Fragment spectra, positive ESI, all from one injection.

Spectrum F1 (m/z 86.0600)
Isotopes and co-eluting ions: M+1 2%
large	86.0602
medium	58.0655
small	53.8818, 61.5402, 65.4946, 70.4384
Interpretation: Ion formula C4H8NO+; adduct and structure open. This scan alone may not settle the call. RT = 2.3 min CE 53.
Peak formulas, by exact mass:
m/z 86.0602 C4H8NO+ precursor
m/z 58.0655 C3H8N+

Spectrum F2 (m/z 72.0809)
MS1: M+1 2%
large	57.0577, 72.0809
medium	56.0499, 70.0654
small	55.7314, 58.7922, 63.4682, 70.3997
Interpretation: Ion formula C4H10N+; adduct and structure open. RT = 2.3 min CE 53.
Peak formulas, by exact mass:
m/z 72.0809 C4H10N+ precursor
m/z 56.0499 C3H6N+

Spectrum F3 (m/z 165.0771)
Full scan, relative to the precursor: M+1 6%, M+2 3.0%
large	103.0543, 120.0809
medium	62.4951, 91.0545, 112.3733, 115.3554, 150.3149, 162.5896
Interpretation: Ion formula C7H9N4O+; adduct and structure open. This scan alone may not settle the call. Some main peaks are unassigned, so the spectrum may be mixed. RT = 2.3 min CE 53.

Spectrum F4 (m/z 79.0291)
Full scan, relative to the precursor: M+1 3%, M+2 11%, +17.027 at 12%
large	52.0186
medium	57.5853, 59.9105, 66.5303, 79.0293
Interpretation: Ion C4H3N2+, likely [M+H]+ of C4H2N2; structure open. This scan alone may not settle the call. RT = 2.3 min CE 53.
Peak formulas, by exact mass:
m/z 79.0293 C4H3N2+ precursor
m/z 52.0186 C3H2N+

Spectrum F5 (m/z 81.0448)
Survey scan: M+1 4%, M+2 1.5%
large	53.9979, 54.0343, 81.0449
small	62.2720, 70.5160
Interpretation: Ion C4H5N2+, likely [M+H]+ of C4H4N2; structure open. RT = 2.3 min CE 53.
Ranked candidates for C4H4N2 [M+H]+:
Pyrimidine, c1cncnc1, p=29%
Pyridazine, c1ccnnc1, p=7%
Pyrazine, c1cnccn1, p=7%
other, p=57%
Peak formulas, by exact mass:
m/z 81.0449 C4H5N2+ precursor
m/z 54.0343 C3H4N+

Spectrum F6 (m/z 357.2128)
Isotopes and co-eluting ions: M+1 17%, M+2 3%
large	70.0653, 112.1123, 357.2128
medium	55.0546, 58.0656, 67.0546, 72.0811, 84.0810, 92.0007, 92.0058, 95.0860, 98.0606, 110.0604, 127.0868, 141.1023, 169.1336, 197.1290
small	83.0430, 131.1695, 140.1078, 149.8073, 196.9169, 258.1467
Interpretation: Tentative composition C16H29N4O5+. This spectrum alone may not be enough to confirm it. RT = 2.3 min CE 53.
Peak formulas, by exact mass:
m/z 357.2128 C16H29N4O5+ precursor
m/z 197.1290 C10H17N2O2+
m/z 169.1336 C9H17N2O+
m/z 141.1023 C7H13N2O+
m/z 140.1078 C8H14NO+
m/z 127.0868 C6H11N2O+
m/z 112.1123 C7H14N+
m/z 110.0604 C6H8NO+
m/z 98.0606 C5H8NO+
m/z 95.0860 C7H11+
m/z 84.0810 C5H10N+
m/z 72.0811 C4H10N+
m/z 70.0653 C4H8N+
m/z 67.0546 C5H7+
m/z 58.0656 C3H8N+
m/z 55.0546 C4H7+

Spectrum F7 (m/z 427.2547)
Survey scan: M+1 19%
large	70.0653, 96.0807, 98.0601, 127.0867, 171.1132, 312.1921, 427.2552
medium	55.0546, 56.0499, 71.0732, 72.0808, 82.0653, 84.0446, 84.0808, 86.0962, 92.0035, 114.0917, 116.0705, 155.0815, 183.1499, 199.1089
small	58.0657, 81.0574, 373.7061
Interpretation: Tentative composition C20H35N4O6+. RT = 2.3 min CE 53.
Ranked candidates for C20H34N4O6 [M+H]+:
CC(C)CC(NC(=O)C1CCCN1C(=O)C(N)C(C)O)C(=O)N1CCCC1C(=O)O (in silico), p=6%
CCC(C)C(NC(=O)C1CCCN1C(=O)C(N)C(C)O)C(=O)N1CCCC1C(=O)O (in silico), p=5%
other, p=89%
Peak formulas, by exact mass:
m/z 427.2552 C20H35N4O6+ precursor
m/z 312.1921 C15H26N3O4+
m/z 199.1089 C9H15N2O3+
m/z 183.1499 C10H19N2O+
m/z 171.1132 C8H15N2O2+
m/z 155.0815 C7H11N2O2+
m/z 127.0867 C6H11N2O+
m/z 116.0705 C5H10NO2+
m/z 114.0917 C6H12NO+
m/z 98.0601 C5H8NO+
m/z 96.0807 C6H10N+
m/z 86.0962 C5H12N+
m/z 84.0808 C5H10N+
m/z 84.0446 C4H6NO+
m/z 82.0653 C5H8N+
m/z 72.0808 C4H10N+
m/z 70.0653 C4H8N+
m/z 58.0657 C3H8N+
m/z 56.0499 C3H6N+
m/z 55.0546 C4H7+

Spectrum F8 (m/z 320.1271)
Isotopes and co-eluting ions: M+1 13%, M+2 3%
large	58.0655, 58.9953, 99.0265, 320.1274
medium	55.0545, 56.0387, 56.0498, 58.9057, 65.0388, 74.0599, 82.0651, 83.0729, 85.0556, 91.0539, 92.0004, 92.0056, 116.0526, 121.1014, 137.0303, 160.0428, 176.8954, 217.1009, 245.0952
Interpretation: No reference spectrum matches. Ranked ion formulas (unconfirmed): C12H22N3O5S+ 0.61. The first would be C12H21N3O5S as [M+H]+. Assuming C12H22N3O5S+: fragments: 245.0952 C10H17N2O3S+, 217.1009 C9H17N2O2S+, 160.0428 C6H10NO2S+, 121.1014 C9H13+, 116.0526 C5H10NS+, 99.0265 C5H7S+, 91.0539 C7H7+, 82.0651 C5H8N+, 74.0599 C3H8NO+, 65.0388 C5H5+, 58.9953 C2H3S+, 58.0655 C3H8N+, 56.0498 C3H6N+, 55.0545 C4H7+. Precursor loses C2H5NO2 to 245.0952. RT = 2.3 min CE 53.

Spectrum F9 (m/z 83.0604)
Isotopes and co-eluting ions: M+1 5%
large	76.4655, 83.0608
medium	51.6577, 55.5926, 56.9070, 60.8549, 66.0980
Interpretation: Ion formula C4H7N2+; adduct and structure open. This scan alone may not settle the call. Some main peaks are unassigned, so the spectrum may be mixed. RT = 2.4 min CE 53.

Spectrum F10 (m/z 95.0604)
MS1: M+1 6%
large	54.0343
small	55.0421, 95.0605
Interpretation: Ion formula C5H7N2+; adduct and structure open. RT = 2.4 min CE 53.
Peak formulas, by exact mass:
m/z 95.0605 C5H7N2+ precursor
m/z 54.0343 C3H4N+

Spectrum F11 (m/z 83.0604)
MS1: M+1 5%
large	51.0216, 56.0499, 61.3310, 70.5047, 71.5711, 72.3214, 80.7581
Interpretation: Ion formula C4H7N2+; adduct and structure open. This scan alone may not settle the call. Some main peaks are unassigned, so the spectrum may be mixed. RT = 2.4 min CE 53.

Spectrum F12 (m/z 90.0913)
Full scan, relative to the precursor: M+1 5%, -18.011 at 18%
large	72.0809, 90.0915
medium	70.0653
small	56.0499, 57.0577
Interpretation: Likely Dimethylethanolamine, CN(C)CCO (C4H11NO, [M+H]+). Likely class: Organonitrogen compounds. RT = 2.4 min CE 53.
Ranked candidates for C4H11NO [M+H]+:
Dimethylethanolamine, CN(C)CCO, p=77%
other, p=23%
Peak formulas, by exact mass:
m/z 90.0915 C4H12NO+ precursor
m/z 72.0809 C4H10N+

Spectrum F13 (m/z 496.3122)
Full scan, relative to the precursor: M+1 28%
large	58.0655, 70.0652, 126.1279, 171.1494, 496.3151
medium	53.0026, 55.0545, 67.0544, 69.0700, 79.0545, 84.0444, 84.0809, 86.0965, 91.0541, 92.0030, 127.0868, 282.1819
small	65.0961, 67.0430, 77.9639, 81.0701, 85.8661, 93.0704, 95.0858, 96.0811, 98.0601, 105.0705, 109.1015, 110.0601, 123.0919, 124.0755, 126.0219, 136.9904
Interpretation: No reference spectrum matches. No formula scored well. Low-mass fragments fit 171.1494 C9H19N2O+, 127.0868 C6H11N2O+, 126.1279 C8H16N+, 124.0755 C7H10NO+, 123.0919 C7H11N2+, 110.0601 C6H8NO+, 109.1015 C8H13+, 98.0601 C5H8NO+, 96.0811 C6H10N+, 95.0858 C7H11+, 93.0704 C7H9+, 91.0541 C7H7+, 86.0965 C5H12N+, 84.0809 C5H10N+, 84.0444 C4H6NO+, 81.0701 C6H9+, 79.0545 C6H7+, 70.0652 C4H8N+, 69.0700 C5H9+, 67.0544 C5H7+, 58.0655 C3H8N+, 55.0545 C4H7+. RT = 2.4 min CE 53.

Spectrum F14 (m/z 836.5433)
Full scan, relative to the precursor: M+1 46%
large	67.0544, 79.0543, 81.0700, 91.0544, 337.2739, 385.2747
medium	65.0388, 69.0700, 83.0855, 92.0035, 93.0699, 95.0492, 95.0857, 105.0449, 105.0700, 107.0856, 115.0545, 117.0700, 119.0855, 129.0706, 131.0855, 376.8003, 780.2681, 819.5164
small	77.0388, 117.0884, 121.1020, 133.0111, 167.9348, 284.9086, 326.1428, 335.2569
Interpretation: Tentative composition C46H79NO10P+. RT = 2.4 min CE 53.
Peak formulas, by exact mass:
m/z 819.5164 C46H76O10P+
m/z 385.2747 C25H37O3+
m/z 337.2739 C21H37O3+
m/z 131.0855 C10H11+
m/z 129.0706 C10H9+
m/z 121.1020 C9H13+
m/z 119.0855 C9H11+
m/z 117.0700 C9H9+
m/z 115.0545 C9H7+
m/z 107.0856 C8H11+
m/z 105.0700 C8H9+
m/z 95.0857 C7H11+
m/z 95.0492 C6H7O+
m/z 93.0699 C7H9+
m/z 91.0544 C7H7+
m/z 83.0855 C6H11+
m/z 81.0700 C6H9+
m/z 79.0543 C6H7+
m/z 77.0388 C6H5+
m/z 69.0700 C5H9+
m/z 67.0544 C5H7+
m/z 65.0388 C5H5+

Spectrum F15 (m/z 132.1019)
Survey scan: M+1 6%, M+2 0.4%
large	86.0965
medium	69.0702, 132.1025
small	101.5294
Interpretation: [M+H]+ of C6H13NO2; a weak lead is Isoleucine, CCC(C)C(N)C(=O)O or something close to it. Likely class: Carboxylic acids and derivatives. RT = 2.4 min CE 53.
Ranked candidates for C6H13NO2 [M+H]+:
Isoleucine, CCC(C)C(N)C(=O)O, p=26%
Leucine, CC(C)CC(N)C(=O)O, p=9%
Norleucine, CCCCC(N)C(=O)O, p=3%
other, p=62%
Peak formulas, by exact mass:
m/z 132.1025 C6H14NO2+ precursor
m/z 86.0965 C5H12N+
m/z 69.0702 C5H9+

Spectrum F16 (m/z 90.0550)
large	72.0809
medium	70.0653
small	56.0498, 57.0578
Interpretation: Ion formula C3H8NO2+; adduct and structure open. Some main peaks are unassigned, so the spectrum may be mixed. The spectrum may be mixed. RT = 2.4 min CE 53.

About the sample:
Organism: Mus musculus
Mass spectrometer: Thermo Q Exactive Orbitrap
Dose: 3 µg per mouse
Material: duodenum intestinal content
Time: 4 h after injection
Treatment: intracerebroventricular leptin
Sample: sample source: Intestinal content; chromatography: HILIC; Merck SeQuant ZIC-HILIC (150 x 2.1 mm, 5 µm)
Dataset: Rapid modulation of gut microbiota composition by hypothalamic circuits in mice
